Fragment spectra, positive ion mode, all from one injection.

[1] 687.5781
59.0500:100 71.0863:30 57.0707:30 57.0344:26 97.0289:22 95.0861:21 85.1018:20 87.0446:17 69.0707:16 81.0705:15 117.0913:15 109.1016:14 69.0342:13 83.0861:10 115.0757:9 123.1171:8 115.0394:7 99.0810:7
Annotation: Fragments with one fitting formula: 123.1171 C9H15+, 117.0913 C6H13O2+, 115.0757 C6H11O2+, 115.0394 C5H7O3+, 109.1016 C8H13+, 99.0810 C6H11O+, 97.0289 C5H5O2+, 95.0861 C7H11+, 87.0446 C4H7O2+, 85.1018 C6H13+, 83.0861 C6H11+, 81.0705 C6H9+, 71.0863 C5H11+, 69.0707 C5H9+, 69.0342 C4H5O+, 59.0500 C3H7O+. No formula scored well. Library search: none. Retention time: 3435 s.

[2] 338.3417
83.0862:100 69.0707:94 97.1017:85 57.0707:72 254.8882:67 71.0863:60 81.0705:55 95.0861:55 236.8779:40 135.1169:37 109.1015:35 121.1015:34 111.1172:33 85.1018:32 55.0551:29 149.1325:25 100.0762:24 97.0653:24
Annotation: Fragments with one fitting formula: 121.1015 C9H13+, 111.1172 C8H15+, 109.1015 C8H13+, 100.0762 C5H10NO+, 97.1017 C7H13+, 97.0653 C6H9O+, 95.0861 C7H11+, 85.1018 C6H13+, 83.0862 C6H11+, 81.0705 C6H9+, 71.0863 C5H11+, 69.0707 C5H9+. No formula scored well. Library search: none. Retention time: 3436 s.

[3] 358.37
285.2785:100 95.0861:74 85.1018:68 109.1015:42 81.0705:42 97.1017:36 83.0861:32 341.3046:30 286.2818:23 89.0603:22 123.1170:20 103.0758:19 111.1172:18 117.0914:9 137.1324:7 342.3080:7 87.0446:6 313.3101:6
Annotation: Fragments with one fitting formula: 123.1170 C9H15+, 117.0914 C6H13O2+, 111.1172 C8H15+, 109.1015 C8H13+, 103.0758 C5H11O2+, 97.1017 C7H13+, 95.0861 C7H11+, 89.0603 C4H9O2+, 87.0446 C4H7O2+, 85.1018 C6H13+, 83.0861 C6H11+, 81.0705 C6H9+. Often a marker: 89.0603 (polyethylene glycol unit); isomers are possible. No formula scored well. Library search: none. Retention time: 3437 s.

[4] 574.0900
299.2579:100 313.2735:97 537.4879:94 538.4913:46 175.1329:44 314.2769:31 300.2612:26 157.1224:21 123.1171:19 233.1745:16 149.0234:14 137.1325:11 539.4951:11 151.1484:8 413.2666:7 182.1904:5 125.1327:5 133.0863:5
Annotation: Fragments with one fitting formula: 151.1484 C11H19+, 125.1327 C9H17+, 123.1171 C9H15+. No formula scored well. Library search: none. Retention time: 3438 s.

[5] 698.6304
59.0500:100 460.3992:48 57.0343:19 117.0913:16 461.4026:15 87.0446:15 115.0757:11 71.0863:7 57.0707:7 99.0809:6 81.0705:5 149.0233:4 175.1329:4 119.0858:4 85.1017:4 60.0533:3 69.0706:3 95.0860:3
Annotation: Fragments with one fitting formula: 117.0913 C6H13O2+, 115.0757 C6H11O2+, 99.0809 C6H11O+, 87.0446 C4H7O2+, 71.0863 C5H11+, 59.0500 C3H7O+. No formula scored well. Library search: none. Retention time: 3438 s.

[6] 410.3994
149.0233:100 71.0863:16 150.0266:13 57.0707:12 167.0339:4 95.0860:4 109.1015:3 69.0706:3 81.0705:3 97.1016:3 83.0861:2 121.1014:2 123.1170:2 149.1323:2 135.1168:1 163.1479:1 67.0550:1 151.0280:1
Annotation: Fragments with one fitting formula: 71.0863 C5H11+, 57.0707 C4H9+. No formula scored well. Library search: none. Retention time: 3439 s.

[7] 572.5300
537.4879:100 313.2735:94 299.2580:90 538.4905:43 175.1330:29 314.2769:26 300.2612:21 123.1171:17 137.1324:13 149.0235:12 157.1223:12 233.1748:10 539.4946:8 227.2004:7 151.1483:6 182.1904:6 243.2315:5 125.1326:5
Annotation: Fragments with one fitting formula: 151.1483 C11H19+, 123.1171 C9H15+. No formula scored well. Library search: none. Retention time: 3440 s.

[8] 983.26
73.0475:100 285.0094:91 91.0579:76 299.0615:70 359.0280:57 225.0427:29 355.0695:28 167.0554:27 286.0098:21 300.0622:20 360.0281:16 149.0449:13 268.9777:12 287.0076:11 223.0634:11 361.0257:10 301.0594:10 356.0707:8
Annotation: Likely siloxane background ion. Estimated probability 0.95. Retention time: 3440 s.

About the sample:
Source: Theonella swinhoei
MS platform: Q Exactive
Study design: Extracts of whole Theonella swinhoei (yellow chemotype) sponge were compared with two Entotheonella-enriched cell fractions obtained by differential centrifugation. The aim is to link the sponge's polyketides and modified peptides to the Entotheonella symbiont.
This injection: material: whole sponge; strain: yellow chemotype
Study: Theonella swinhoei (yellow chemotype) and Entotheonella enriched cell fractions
